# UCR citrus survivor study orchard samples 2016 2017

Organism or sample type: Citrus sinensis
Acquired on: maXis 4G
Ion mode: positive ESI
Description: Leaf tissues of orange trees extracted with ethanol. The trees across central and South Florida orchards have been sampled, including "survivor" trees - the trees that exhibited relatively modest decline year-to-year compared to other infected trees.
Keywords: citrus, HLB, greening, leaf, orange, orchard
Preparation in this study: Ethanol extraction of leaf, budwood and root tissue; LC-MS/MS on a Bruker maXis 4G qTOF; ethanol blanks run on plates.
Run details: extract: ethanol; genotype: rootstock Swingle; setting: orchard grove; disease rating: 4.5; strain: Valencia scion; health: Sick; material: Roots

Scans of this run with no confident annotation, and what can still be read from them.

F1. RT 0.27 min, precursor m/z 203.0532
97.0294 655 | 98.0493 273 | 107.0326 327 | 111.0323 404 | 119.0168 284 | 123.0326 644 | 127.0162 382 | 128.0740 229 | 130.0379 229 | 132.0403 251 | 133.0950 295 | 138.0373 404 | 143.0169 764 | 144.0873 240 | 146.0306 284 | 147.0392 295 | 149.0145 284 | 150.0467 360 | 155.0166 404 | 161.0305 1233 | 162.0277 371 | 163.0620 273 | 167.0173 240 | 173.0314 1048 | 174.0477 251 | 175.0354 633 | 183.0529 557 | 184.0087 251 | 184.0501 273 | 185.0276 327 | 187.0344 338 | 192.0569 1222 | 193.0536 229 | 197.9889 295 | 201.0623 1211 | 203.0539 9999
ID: Tentative composition C8H11O6+. This scan alone may not settle the call.

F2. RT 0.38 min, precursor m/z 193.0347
111.0113 815 | 123.9657 480 | 128.9962 384 | 129.0210 9999 | 130.0124 431 | 137.0292 839 | 138.9586 887 | 139.0012 3859 | 147.0213 1415 | 148.0314 360 | 157.0117 3476 <C6H5O5+ (loss of 2 H2O)> | 159.0676 408 | 165.0388 503 <C5H9O6+ (loss of CO)> | 169.0440 911 | 169.9598 1079 | 171.0389 815 | 172.0374 600 | 175.0245 7265 <C6H7O6+ (loss of H2O)> | 176.0265 1103 | 179.0399 695
ID: The ion is C6H9O7+. This scan alone may not settle the call. Confidence 0.97.

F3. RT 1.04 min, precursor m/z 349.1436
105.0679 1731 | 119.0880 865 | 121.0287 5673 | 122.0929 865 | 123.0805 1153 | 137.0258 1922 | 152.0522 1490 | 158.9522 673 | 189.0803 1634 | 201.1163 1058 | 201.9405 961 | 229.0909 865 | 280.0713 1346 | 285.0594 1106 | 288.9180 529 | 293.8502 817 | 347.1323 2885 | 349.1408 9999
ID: Tentative composition C20H22NaO4+. Another ion of the same compound would help confirm this.
